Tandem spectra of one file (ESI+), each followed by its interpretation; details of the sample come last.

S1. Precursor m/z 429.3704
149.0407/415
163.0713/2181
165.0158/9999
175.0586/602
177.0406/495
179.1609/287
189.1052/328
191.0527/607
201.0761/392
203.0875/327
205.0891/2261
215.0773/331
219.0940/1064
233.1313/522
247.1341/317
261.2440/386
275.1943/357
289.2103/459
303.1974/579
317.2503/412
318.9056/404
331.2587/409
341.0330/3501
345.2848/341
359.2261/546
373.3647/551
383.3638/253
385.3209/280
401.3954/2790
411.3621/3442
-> Ion formula C29H49O2+; adduct and structure open. A better scan would help confirm this. Some main peaks are unassigned, so the spectrum may be mixed. RT 39.8 min.

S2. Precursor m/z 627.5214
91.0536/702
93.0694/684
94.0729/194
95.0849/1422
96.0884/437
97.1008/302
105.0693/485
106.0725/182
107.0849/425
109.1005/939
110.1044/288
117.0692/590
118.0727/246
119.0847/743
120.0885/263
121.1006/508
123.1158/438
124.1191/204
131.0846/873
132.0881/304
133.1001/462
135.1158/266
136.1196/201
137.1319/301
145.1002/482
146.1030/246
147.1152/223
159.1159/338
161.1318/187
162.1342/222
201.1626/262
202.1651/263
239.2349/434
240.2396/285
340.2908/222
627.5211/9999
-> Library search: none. Formula: undetermined. Low-mass fragments fit 161.1318 C12H17+, 159.1159 C12H15+, 145.1002 C11H13+, 137.1319 C10H17+, 135.1158 C10H15+, 133.1001 C10H13+, 131.0846 C10H11+, 123.1158 C9H15+, 121.1006 C9H13+, 119.0847 C9H11+, 117.0692 C9H9+, 109.1005 C8H13+, 107.0849 C8H11+, 105.0693 C8H9+, 97.1008 C7H13+, 95.0849 C7H11+, 93.0694 C7H9+, 91.0536 C7H7+. RT 39.1 min.

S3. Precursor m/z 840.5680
91.0538/721 C7H7+
93.0695/630 C7H9+
95.0851/1123 C7H11+
97.1006/294
105.0694/510 C8H9+
107.0851/434 C8H11+
109.1007/751 C8H13+
117.0693/579 C9H9+
119.0849/663 C9H11+
121.1005/332
123.1161/368
129.0692/210
131.0848/698 C10H11+
133.1004/347
143.0848/302
145.1003/477 C11H13+
147.1162/221
157.1004/202
159.1159/361
161.1315/238
171.1157/207
184.0719/366
198.9729/1839
201.1624/322
239.2354/666 C16H31O+
313.2719/2047 C19H37O3+
385.2716/717 C25H37O3+
623.4996/9999
655.5612/337
-> Best ion formula, uncertain: C46H83NO10P+. RT 36.8 min.

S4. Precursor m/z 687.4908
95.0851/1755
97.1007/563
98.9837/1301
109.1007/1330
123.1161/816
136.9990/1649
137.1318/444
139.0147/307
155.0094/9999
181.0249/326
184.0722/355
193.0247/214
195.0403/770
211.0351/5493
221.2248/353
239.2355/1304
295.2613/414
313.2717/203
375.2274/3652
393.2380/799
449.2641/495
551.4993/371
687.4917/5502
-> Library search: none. Ranked ion formulas (unconfirmed): C38H72O8P+ (score 0.86, explains 100%). Top candidate: [M+H]+ of C38H71O8P. Under C38H72O8P+: peaks explained: 449.2641 C22H42O7P+, 393.2380 C19H38O6P+, 375.2274 C19H36O5P+, 295.2613 C19H35O2+, 239.2355 C16H31O+, 211.0351 C6H12O6P+, 195.0403 C6H12O5P+, 155.0094 C3H8O5P+, 137.1318 C10H17+, 136.9990 C3H6O4P+, 123.1161 C9H15+, 109.1007 C8H13+, 98.9837 H4O4P+, 97.1007 C7H13+, 95.0851 C7H11+. RT 40.0 min.

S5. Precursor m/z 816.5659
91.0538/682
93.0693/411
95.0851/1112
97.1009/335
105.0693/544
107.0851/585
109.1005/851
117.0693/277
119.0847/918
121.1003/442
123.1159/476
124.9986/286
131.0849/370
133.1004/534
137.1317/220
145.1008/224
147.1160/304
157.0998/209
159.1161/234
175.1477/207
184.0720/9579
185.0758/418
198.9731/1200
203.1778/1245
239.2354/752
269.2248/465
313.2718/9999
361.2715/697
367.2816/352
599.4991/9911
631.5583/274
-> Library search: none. Formula: undetermined. Low-mass fragments fit 133.1004 C10H13+, 119.0847 C9H11+, 109.1005 C8H13+, 107.0851 C8H11+, 105.0693 C8H9+, 95.0851 C7H11+, 91.0538 C7H7+. RT 39.0 min.

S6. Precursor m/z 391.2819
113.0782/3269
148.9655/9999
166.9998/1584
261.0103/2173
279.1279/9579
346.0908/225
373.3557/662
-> Best ion formula, uncertain: C24H39O4+. A better scan would help confirm this. Some main peaks are unassigned, so the spectrum may be mixed. RT 37.5 min.

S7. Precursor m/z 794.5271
91.0538/789 C7H7+
93.0694/421 C7H9+
95.0851/1297 C7H11+
97.1002/291
98.0595/2124 C5H8NO+
105.0693/701 C8H9+
107.0849/448 C8H11+
109.1007/780 C8H13+
117.0696/237
119.0847/1177 C9H11+
121.1005/567 C9H13+
123.1160/557 C9H15+
131.0845/245
133.1003/771 C10H13+
135.1161/233
137.1317/334
145.1000/374
147.1160/264
157.1001/270
161.1310/305
171.1148/274
184.0720/2430 C5H15NO4P+
195.0016/3745
196.0060/321
196.0359/763 C5H11NO5P+
203.1782/1081 C15H23+
239.2353/637 C16H31O+
269.2247/425 C20H29+
270.0720/1069 C8H17NO7P+
313.2719/9999 C19H37O3+
361.2715/1204 C23H37O3+
367.2818/548 C22H39O4+
490.2870/300
577.5099/418
599.4990/5693 C39H67O4+
622.4843/834
-> Likely the lipid PS O-38:6 (C44H76NO9P, [M+H]+). RT 37.8 min.

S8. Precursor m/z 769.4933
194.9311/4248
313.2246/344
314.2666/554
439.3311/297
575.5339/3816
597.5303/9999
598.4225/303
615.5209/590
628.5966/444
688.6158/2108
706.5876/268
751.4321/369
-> Best ion formula, uncertain: C40H75NaO10P+. Another ion of the same compound would help confirm this. RT 39.9 min.

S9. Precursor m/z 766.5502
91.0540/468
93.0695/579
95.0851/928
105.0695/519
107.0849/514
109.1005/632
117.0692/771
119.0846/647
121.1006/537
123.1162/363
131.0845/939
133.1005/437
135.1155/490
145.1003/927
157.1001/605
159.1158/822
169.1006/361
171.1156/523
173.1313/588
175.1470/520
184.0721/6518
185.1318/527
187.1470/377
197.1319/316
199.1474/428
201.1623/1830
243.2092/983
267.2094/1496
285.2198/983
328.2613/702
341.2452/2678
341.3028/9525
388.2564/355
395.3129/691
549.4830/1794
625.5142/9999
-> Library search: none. Formula: undetermined. Low-mass fragments fit 173.1313 C13H17+, 171.1156 C13H15+, 159.1158 C12H15+, 157.1001 C12H13+, 145.1003 C11H13+, 131.0845 C10H11+, 121.1006 C9H13+, 119.0846 C9H11+, 117.0692 C9H9+, 109.1005 C8H13+, 107.0849 C8H11+, 105.0695 C8H9+, 95.0851 C7H11+, 93.0695 C7H9+. RT 40.2 min.

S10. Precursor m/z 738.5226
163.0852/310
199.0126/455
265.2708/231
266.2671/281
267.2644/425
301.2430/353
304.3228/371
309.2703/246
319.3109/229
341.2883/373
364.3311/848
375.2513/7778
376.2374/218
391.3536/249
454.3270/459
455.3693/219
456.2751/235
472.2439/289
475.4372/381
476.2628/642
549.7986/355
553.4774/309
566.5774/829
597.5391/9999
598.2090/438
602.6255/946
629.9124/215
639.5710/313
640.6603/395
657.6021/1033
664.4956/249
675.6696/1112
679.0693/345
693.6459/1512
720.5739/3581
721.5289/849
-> Best ion formula, uncertain: C38H77NO10P+. RT 36.8 min.

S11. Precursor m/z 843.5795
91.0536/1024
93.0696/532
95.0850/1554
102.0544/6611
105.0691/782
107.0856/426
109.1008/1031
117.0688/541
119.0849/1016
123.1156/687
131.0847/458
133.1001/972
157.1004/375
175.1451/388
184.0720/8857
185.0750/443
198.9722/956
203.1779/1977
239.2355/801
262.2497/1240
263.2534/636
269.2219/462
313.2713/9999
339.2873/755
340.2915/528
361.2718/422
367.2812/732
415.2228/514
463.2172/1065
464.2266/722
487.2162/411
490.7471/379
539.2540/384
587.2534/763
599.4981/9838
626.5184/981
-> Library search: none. Formula: undetermined. Low-mass fragments fit 133.1001 C10H13+, 123.1156 C9H15+, 119.0849 C9H11+, 117.0688 C9H9+, 109.1008 C8H13+, 105.0691 C8H9+, 102.0544 C4H8NO2+, 95.0850 C7H11+, 93.0696 C7H9+, 91.0536 C7H7+. RT 40.0 min.

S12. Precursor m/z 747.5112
184.0866/1160 C13H12O+•
313.3253/363
337.3110/362
362.3181/766
363.3728/345
364.2674/540
365.3539/566
434.3712/240
449.3625/211
453.4195/204
491.3554/219
575.5713/9999
649.7404/380
684.7092/204
689.4486/210
711.6233/462
729.7283/2073
730.7714/202
-> Best ion formula, uncertain: C40H76O10P+. Another ion of the same compound would help confirm this. RT 39.5 min.

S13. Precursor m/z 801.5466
183.9655/261
203.0861/749
219.0904/9999 C15H11N2+
219.8733/325
560.4231/285
616.3768/225
727.7915/209
728.5767/692
782.9991/417
783.7981/1490
784.5366/2915
-> Likely formula C48H69N3O6 ([M+NH4]+, ion C48H73N4O6+). Another ion of the same compound would help confirm this. RT 36.9 min.

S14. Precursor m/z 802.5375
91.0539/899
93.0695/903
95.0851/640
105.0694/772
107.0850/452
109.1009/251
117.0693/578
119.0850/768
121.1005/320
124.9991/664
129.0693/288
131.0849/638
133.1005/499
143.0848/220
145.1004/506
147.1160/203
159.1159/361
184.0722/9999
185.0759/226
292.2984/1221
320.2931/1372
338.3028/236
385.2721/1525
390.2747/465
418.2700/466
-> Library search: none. Formula: undetermined. Low-mass fragments fit 145.1004 C11H13+, 131.0849 C10H11+, 119.0850 C9H11+, 117.0693 C9H9+, 105.0694 C8H9+, 95.0851 C7H11+, 93.0695 C7H9+, 91.0539 C7H7+. RT 38.9 min.

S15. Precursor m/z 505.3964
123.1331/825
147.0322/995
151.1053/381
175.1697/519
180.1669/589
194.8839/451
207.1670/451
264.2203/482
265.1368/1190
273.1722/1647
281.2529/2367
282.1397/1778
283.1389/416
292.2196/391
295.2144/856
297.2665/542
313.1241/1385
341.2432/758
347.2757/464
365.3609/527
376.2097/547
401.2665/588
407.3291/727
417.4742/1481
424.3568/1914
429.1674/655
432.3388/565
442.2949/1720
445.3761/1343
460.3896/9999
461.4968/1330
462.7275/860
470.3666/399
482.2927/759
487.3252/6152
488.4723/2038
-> Best ion formula, uncertain: C30H53N2O4+. RT 38.2 min.

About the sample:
Source: Mus musculus
Acquired on: LTQ Orbitrap Velos Pro
Preparation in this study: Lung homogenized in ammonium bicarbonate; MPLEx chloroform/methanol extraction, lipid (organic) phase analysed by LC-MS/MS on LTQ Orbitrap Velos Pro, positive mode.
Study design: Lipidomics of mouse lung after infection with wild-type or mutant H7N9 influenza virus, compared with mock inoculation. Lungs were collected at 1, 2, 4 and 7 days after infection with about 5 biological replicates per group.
Material: lung
Time: 7 days
Method: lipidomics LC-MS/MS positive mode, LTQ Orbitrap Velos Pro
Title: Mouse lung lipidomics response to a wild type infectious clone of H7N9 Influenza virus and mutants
Tags: omics, lipidomics, H7N9
